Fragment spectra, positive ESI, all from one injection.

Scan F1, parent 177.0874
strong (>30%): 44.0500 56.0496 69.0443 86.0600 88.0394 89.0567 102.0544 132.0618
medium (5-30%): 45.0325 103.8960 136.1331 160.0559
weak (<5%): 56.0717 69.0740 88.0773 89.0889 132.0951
Likely formula C6H12N2O4 ([M+H]+, ion C6H13N2O4+). Class: Carboxylic acids and derivatives. Estimated probability 0.74. Observed at 3576 s.
Chance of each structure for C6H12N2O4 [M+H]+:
  2-[2-aminoethyl(carboxymethyl)amino]acetic acid, NCCN(CC(=O)O)CC(=O)O: 15%
  Ethylenediaminediacetic acid, O=C(O)CNCCNCC(=O)O: 5%
  none of these: 80%
Fragment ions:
  44.0500 C2H6N+
  45.0325 C2H5O+
  56.0496 C3H6N+
  69.0443 C3H5N2+
  86.0600 C4H8NO+
  88.0394 C3H6NO2+
  102.0544 C4H8NO2+

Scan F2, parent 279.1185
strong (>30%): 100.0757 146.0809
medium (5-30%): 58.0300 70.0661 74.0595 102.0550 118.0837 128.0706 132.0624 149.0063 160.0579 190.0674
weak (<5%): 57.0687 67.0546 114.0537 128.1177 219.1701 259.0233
Candidate ion formulas, none certain: C10H19N2O7+, score 0.29. By mass alone: 146.0809 C6H12NO3+, 128.0706 C6H10NO2+, 102.0550 C4H8NO2+, 100.0757 C5H10NO+, 74.0595 C3H8NO+. Observed at 3574 s.

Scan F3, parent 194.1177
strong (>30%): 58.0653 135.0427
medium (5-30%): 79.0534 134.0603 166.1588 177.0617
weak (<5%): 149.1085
Likely formula C11H15NO2 ([M+H]+, ion C11H16NO2+). Observed at 3507 s.

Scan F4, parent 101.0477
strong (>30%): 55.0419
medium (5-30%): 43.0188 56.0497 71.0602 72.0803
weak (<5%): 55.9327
Precursor loses CH2O2 to 55.0419. By mass alone: 56.0497 C3H6N+. Observed at 3612 s.

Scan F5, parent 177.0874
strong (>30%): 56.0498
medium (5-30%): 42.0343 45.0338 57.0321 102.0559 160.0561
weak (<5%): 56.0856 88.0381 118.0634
Likely formula C6H12N2O4 ([M+H]+, ion C6H13N2O4+). Estimated probability 0.83. Observed at 3603 s.
Chance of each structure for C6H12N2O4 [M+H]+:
  Ethylenediaminediacetic acid, O=C(O)CNCCNCC(=O)O: 12%
  none of these: 88%
Fragment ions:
  42.0343 C2H4N+
  45.0338 C2H5O+
  56.0498 C3H6N+

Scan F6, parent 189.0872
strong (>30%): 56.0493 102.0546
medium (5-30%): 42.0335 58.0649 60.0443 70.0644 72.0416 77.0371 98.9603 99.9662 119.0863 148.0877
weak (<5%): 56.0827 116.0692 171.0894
Likely formula C7H12N2O4 ([M+H]+, ion C7H13N2O4+). Estimated probability 0.80. Observed at 3518 s.
Chance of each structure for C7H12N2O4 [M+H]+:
  2-[3-(carboxymethyl)imidazolidin-1-yl]acetic acid, O=C(O)CN1CCN(CC(=O)O)C1: 14%
  none of these: 86%
Fragment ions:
  42.0335 C2H4N+
  56.0493 C3H6N+
  58.0649 C3H8N+
  60.0443 C2H6NO+
  70.0644 C4H8N+
  102.0546 C4H8NO2+

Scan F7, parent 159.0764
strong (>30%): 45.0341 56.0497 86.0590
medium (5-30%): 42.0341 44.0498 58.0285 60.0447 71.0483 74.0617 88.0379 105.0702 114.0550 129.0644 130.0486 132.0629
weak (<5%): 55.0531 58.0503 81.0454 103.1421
Likely formula C6H10N2O3 ([M+H]+, ion C6H11N2O3+). Estimated probability 0.82. Observed at 3500 s.
Fragment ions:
  42.0341 C2H4N+
  44.0498 C2H6N+
  45.0341 C2H5O+
  56.0497 C3H6N+
  58.0285 C2H4NO+
  60.0447 C2H6NO+
  71.0483 C4H7O+
  86.0590 C4H8NO+
  114.0550 C5H8NO2+

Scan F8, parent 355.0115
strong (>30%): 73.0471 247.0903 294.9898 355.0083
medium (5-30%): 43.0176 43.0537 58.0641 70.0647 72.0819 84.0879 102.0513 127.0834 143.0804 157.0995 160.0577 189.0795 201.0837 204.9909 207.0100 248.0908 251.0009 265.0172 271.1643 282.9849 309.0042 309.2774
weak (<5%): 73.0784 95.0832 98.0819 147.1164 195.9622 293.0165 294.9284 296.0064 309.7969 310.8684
Precursor loses C2H4O2 to 294.9898. By mass alone: 147.1164 C11H15+, 70.0647 C4H8N+, 43.0537 C3H7+, 43.0176 C2H3O+. Possible markers: 70.0647 (proline immonium). Observed at 3575 s.

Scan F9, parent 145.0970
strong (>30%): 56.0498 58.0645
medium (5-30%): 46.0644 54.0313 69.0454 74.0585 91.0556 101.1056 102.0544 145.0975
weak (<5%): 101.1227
Likely formula C6H12N2O2 ([M+H]+, ion C6H13N2O2+). Estimated probability 0.90. Observed at 3576 s.
Chance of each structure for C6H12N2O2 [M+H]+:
  4-methylpiperazine-1-carboxylic acid, CN1CCN(C(=O)O)CC1: 27%
  none of these: 73%
Fragment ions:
  46.0644 C2H8N+
  56.0498 C3H6N+
  58.0645 C3H8N+
  69.0454 C3H5N2+
  102.0544 C4H8NO2+
  145.0975 C6H13N2O2+ precursor

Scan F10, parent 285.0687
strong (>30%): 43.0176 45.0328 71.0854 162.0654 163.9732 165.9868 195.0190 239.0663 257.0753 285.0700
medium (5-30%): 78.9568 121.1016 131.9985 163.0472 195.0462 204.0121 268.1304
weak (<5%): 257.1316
Tentatively ryuvidine, Cc1ccc(NC2=CC(=O)c3sc(C)nc3C2=O)cc1 (C15H12N2O2S, [M+H]+). Observed at 3485 s.

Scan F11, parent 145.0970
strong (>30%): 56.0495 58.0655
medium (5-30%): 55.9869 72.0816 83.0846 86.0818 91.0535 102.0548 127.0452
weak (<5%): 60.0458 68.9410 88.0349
Tentative composition C6H13N2O2+. This spectrum alone may not be enough to confirm it. Estimated probability 0.84. Observed at 3614 s.
Fragment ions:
  56.0495 C3H6N+
  58.0655 C3H8N+
  72.0816 C4H10N+
  102.0548 C4H8NO2+

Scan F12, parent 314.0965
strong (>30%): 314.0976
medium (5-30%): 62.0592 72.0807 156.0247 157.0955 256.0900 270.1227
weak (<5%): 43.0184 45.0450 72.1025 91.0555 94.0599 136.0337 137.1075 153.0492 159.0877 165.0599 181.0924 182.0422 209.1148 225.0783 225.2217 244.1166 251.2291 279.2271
By mass alone: 72.0807 C4H10N+, 43.0184 C2H3O+. Observed at 3488 s.

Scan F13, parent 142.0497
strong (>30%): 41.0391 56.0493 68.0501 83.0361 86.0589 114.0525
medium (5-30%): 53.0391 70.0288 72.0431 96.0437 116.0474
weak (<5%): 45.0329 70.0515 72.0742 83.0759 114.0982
Likely formula C6H7NO3 ([M+H]+, ion C6H8NO3+). Estimated probability 0.84. Observed at 3582 s.
Fragment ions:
  41.0391 C3H5+
  45.0329 C2H5O+
  53.0391 C4H5+
  56.0493 C3H6N+
  68.0501 C4H6N+
  70.0288 C3H4NO+
  96.0437 C5H6NO+

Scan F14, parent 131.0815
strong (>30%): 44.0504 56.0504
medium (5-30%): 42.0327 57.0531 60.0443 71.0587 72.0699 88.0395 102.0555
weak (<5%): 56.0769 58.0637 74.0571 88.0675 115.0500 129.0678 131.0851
Likely formula C5H10N2O2 ([M+H]+, ion C5H11N2O2+). This scan alone may not settle the call. Estimated probability 0.73. Observed at 3570 s.
Fragment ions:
  44.0504 C2H6N+
  60.0443 C2H6NO+
  88.0395 C3H6NO2+
  102.0555 C4H8NO2+

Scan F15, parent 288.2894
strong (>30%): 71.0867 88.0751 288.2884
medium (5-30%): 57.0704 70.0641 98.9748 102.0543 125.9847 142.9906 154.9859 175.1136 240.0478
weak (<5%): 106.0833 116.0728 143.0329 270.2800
Likely formula C17H37NO2 ([M+H]+, ion C17H38NO2+). Observed at 3487 s.

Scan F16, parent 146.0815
strong (>30%): 56.0490
medium (5-30%): 42.0343 45.0330 55.9339 74.0610 88.0391 100.0760 131.0688 144.0586
weak (<5%): 44.0494 71.0474
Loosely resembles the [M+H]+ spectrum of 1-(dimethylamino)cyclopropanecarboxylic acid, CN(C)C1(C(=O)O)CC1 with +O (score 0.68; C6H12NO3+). Candidate ion formulas, none certain: C6H12NO3+, score 0.67. Top candidate: [M+H]+ of C6H11NO3. Assuming C6H12NO3+: main product ions: 100.0760 C5H10NO+, 88.0391 C3H6NO2+, 56.0490 C3H6N+, 45.0330 C2H5O+, 42.0343 C2H4N+. Precursor loses CH2O2 to 100.0760. Observed at 3497 s.

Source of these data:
Species: Homo sapiens
Instrument: 6545 Q-TOF LC/MS
Sample: dose: 10 uL injection
Study: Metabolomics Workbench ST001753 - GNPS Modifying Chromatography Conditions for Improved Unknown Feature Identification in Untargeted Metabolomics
Tags: GNPS
